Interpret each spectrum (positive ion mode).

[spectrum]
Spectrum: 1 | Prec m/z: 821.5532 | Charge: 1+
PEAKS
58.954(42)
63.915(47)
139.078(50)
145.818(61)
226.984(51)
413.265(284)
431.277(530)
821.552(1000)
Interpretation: Tentative composition C48H78NaO9+. Elutes at 499 s.
Possible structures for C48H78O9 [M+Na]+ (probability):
- CC(CCC(=O)OC1CCC2(C)C(C1)CC(O)C1C2CC(O)C2(C)C(C(C)CCC(=O)O)CCC12)C1CCC2C3C(O)CC4CC(O)CCC4(C)C3CC(O)C12C, p=17%
- CC(CCC(=O)OC(=O)CCC(C)C1CCC2C3C(O)CC4CC(O)CCC4(C)C3CC(O)C12C)C1CCC2C3C(O)CC4CC(O)CCC4(C)C3CC(O)C12C, p=7%
- not listed, p=76%
Peaks:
- 413.265: C24H38NaO4+
- 431.277: C24H40NaO5+
- 821.552: precursor

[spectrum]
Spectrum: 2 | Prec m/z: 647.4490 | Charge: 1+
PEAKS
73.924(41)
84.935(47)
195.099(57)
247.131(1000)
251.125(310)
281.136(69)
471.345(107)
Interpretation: Tentative composition C36H64NaO8+. Elutes at 489 s.
Peaks:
- 195.099: C9H16NaO3+
- 247.131: C13H20NaO3+
- 251.125: C12H20NaO4+
- 281.136: C13H22NaO5+
- 471.345: C28H48NaO4+

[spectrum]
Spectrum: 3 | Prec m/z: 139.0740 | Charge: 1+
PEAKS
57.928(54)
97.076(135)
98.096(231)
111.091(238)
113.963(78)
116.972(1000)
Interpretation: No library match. Formula: undetermined. By mass alone: 97.076 C5H9N2+. Elutes at 597 s.

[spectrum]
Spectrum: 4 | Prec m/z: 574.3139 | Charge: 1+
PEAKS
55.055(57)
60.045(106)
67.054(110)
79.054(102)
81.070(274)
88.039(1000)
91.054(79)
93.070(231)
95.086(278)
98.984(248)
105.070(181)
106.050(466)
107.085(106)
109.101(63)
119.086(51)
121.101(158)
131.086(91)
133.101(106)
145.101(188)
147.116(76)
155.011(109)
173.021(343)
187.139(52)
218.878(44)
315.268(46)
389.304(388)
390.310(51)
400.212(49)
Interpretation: A weak lead: LPS 22:4, C28H48NO9P, [M+H]+. Elutes at 458 s.
Peaks:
- 55.055: C4H7+
- 60.045: C2H6NO+
- 67.054: C5H7+
- 79.054: C6H7+
- 81.070: C6H9+
- 88.039: C3H6NO2+
- 91.054: C7H7+
- 93.070: C7H9+
- 95.086: C7H11+
- 98.984: H4O4P+
- 105.070: C8H9+
- 106.050: C3H8NO3+
- 107.085: C8H11+
- 109.101: C8H13+
- 119.086: C9H11+
- 121.101: C9H13+
- 131.086: C10H11+
- 133.101: C10H13+
- 145.101: C11H13+
- 147.116: C11H15+
- 155.011: C3H8O5P+
- 173.021: C3H10O6P+
- 315.268: C22H35O+
- 389.304: C25H41O3+

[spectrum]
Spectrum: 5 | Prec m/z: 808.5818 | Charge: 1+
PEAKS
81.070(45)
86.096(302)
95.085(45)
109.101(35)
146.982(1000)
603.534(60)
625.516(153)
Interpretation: Likely formula C44H84NO8P ([M+Na]+, ion C44H84NNaO8P+). Class: Glycerophospholipids. Elutes at 490 s.
Peaks:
- 81.070: C6H9+
- 86.096: C5H12N+
- 95.085: C7H11+
- 146.982: C2H5NaO4P+

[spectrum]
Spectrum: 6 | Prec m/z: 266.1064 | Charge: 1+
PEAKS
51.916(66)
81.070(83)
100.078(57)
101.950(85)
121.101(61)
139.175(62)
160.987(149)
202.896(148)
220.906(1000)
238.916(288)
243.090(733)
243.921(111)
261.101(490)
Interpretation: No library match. Formula: undetermined. By mass alone: 121.101 C9H13+, 81.070 C6H9+. Elutes at 443 s.

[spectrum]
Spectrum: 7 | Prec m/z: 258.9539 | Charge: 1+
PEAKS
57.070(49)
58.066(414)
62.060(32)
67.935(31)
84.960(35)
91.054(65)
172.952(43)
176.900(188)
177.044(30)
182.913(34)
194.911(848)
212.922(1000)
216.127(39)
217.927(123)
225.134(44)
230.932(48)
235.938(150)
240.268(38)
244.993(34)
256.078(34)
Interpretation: Likely inorganic or metal-containing ion. Elutes at 723 s.

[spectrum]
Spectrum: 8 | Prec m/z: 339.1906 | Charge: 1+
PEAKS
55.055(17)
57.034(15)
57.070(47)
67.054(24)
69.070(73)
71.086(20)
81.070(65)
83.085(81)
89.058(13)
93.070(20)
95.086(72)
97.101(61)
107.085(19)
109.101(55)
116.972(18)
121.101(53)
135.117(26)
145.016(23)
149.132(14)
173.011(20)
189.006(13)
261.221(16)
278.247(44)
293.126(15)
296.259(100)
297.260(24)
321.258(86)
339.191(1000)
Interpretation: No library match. Formula: undetermined. By mass alone: 149.132 C11H17+, 135.117 C10H15+, 121.101 C9H13+, 109.101 C8H13+, 107.085 C8H11+, 97.101 C7H13+, 95.086 C7H11+, 93.070 C7H9+, 83.085 C6H11+, 81.070 C6H9+, 71.086 C5H11+, 69.070 C5H9+, 67.054 C5H7+, 57.070 C4H9+, 57.034 C3H5O+, 55.055 C4H7+. Elutes at 450 s.

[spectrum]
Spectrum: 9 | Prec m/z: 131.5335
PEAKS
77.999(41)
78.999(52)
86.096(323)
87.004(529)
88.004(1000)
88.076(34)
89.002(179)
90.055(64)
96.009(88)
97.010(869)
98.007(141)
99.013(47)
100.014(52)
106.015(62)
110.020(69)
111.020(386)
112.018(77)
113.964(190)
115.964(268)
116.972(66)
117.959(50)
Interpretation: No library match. Formula: undetermined. Elutes at 484 s.

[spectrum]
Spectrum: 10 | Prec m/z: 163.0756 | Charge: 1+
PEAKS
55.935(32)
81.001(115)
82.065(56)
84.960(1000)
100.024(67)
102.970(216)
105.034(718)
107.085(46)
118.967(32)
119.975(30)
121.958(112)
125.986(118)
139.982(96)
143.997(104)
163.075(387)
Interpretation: The ion is C10H11O2+. Much of the strong signal is not assigned to this ion. Elutes at 846 s.

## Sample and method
Species named by the depositors: Mammalia
Mass spectrometer: Q Exactive
Extract: 50% methanol
Material: in vitro digested food
Method: LC-MS/MS, Q Exactive, DDA
Study: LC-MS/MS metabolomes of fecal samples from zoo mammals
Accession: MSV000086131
